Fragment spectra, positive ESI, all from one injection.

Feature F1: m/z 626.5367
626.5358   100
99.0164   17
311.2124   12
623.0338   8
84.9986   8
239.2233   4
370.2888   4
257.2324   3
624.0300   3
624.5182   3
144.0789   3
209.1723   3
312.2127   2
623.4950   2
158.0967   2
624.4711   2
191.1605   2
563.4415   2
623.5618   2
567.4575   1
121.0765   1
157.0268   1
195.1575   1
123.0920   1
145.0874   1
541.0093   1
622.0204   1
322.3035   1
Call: Low-mass fragments fit 158.0967 C11H12N+, 123.0920 C7H11N2+. No formula scored well. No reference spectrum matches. Retention time: 660 s.

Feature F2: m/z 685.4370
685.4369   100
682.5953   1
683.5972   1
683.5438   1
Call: Ion formula C42H63NaO4P+; adduct and structure open. This ion alone may not settle the call. Retention time: 662 s.

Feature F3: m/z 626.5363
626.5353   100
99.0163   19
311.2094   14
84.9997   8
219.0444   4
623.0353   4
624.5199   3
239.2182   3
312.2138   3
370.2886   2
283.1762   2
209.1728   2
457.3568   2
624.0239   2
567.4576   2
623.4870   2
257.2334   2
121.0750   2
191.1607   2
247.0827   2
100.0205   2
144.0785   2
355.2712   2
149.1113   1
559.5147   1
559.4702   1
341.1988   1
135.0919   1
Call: Low-mass fragments fit 135.0919 C8H11N2+. No formula scored well. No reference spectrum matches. Retention time: 665 s.

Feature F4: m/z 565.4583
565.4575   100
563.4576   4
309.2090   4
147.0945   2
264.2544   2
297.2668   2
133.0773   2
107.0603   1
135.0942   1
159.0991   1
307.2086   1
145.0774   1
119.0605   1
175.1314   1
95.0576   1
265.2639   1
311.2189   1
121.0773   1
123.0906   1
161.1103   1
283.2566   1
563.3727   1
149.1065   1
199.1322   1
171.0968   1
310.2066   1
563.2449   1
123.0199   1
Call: Low-mass fragments fit 119.0605 C7H7N2+, 107.0603 C6H7N2+. No formula scored well. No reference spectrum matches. Retention time: 672 s.

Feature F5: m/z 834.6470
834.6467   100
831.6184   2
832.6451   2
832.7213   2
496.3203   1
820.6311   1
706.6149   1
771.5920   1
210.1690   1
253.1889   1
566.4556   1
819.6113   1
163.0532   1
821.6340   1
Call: Ion formula probably C47H89NNaO9+. This ion alone may not settle the call. Retention time: 672 s.

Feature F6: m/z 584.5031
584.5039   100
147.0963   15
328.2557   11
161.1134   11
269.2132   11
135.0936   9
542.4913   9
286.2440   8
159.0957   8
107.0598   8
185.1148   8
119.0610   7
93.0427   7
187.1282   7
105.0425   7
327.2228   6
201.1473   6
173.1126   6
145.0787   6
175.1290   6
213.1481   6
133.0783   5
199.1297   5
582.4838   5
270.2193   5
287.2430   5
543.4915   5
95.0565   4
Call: Mass differences fit C2H2O to 542.4913. No formula scored well. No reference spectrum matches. Retention time: 677 s.

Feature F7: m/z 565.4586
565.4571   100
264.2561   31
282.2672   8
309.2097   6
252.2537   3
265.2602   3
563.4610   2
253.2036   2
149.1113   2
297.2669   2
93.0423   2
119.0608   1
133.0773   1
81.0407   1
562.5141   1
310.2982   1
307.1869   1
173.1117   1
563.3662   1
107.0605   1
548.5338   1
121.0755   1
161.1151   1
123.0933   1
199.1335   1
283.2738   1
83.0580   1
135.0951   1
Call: Tentative formulas, best first: C33H61N2O5+ (49% of fragment height). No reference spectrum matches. Retention time: 678 s.

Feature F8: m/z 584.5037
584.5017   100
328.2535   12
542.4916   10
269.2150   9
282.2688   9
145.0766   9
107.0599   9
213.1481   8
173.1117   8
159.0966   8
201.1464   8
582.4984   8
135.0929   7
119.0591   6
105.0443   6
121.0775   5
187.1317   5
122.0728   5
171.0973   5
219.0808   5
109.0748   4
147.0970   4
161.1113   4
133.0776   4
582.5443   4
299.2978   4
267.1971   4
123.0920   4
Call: Mass differences fit C2H2O to 542.4916. Low-mass fragments fit 123.0920 C7H11N2+, 107.0599 C6H7N2+, 105.0443 C6H5N2+. No formula scored well. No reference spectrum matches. Retention time: 679 s.

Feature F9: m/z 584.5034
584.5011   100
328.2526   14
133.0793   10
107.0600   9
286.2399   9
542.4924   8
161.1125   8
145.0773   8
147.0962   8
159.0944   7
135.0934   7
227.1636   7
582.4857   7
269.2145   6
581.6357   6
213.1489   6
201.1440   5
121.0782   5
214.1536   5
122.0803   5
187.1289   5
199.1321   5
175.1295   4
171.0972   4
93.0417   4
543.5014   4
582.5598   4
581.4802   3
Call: Mass differences fit C2H2O to 542.4924. Low-mass fragments fit 107.0600 C6H7N2+. No formula scored well. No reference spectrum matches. Retention time: 700 s.

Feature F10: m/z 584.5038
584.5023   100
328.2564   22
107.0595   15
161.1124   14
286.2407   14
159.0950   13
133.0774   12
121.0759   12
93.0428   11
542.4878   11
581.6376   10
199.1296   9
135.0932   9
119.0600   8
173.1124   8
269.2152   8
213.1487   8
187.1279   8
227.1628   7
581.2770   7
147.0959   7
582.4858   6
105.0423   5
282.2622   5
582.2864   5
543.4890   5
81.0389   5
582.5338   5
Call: Low-mass fragments fit 119.0600 C7H7N2+. No formula scored well. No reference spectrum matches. Retention time: 703 s.

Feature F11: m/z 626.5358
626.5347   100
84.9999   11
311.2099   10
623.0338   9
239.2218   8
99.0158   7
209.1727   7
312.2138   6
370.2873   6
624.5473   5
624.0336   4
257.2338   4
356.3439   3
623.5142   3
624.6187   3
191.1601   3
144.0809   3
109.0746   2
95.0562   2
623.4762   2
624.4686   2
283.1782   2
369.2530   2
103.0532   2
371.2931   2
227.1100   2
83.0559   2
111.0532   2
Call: Low-mass fragments fit 144.0809 C10H10N+. No formula scored well. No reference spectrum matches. Retention time: 704 s.

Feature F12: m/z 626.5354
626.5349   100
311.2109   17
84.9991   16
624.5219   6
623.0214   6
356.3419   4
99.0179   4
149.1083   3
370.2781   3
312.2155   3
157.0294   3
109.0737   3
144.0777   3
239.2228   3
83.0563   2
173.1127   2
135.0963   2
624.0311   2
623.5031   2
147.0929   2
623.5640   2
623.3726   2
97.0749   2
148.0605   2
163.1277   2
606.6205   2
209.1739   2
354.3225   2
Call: Low-mass fragments fit 148.0605 C5H10NO4+. No formula scored well. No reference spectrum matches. Retention time: 707 s.

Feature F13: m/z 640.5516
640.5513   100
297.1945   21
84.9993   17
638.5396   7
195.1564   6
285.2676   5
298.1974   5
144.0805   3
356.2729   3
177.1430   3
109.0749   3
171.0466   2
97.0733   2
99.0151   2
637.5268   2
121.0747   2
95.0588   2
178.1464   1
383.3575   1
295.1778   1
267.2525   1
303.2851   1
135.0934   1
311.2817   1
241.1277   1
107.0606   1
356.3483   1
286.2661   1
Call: Low-mass fragments fit 144.0805 C10H10N+, 107.0606 C6H7N2+. No formula scored well. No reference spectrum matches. Retention time: 712 s.

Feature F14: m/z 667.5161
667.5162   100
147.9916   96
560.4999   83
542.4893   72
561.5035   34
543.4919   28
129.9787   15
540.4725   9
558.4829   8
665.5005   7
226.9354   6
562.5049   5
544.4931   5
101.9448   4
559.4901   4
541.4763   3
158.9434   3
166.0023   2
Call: Tentative formulas, best first: C36H73N2NaO5P+ (70% of fragment height). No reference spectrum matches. Retention time: 731 s.

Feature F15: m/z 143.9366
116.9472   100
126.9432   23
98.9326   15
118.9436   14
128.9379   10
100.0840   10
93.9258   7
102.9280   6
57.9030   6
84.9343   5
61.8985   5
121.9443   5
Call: Likely inorganic or metal-containing ion. Retention time: 734 s.

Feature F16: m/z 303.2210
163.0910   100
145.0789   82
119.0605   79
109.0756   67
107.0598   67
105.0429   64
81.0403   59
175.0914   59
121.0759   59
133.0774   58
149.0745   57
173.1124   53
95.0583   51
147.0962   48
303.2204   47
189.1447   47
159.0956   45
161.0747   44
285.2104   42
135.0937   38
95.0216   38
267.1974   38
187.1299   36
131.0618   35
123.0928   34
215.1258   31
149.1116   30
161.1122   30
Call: Mass differences fit H2O to 285.2104. No formula scored well. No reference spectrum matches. Retention time: 735 s.

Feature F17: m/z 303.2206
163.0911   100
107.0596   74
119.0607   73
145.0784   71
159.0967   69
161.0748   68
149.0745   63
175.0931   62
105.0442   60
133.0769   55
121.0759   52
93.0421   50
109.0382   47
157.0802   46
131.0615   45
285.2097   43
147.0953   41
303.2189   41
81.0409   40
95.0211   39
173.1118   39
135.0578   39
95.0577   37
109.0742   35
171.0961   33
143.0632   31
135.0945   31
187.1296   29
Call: Mass differences fit H2O to 285.2097. No formula scored well. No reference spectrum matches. Retention time: 736 s.

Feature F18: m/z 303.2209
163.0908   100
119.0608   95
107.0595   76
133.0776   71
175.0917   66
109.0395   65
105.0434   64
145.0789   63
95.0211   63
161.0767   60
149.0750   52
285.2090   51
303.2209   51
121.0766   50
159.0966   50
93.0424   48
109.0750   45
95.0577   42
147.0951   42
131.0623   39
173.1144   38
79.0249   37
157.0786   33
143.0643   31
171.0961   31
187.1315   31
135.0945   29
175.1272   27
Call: Mass differences fit H2O to 285.2090. No formula scored well. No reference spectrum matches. Retention time: 737 s.

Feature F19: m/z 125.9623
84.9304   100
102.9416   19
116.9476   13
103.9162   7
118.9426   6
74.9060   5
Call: Likely inorganic or metal-containing ion. Retention time: 738 s.

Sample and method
Species: Lobophytum sp.
Acquired on: maXis
Material: soft coral extract
Data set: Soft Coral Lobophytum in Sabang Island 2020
Keywords: Soft Coral, Diterpene, Cembranoids
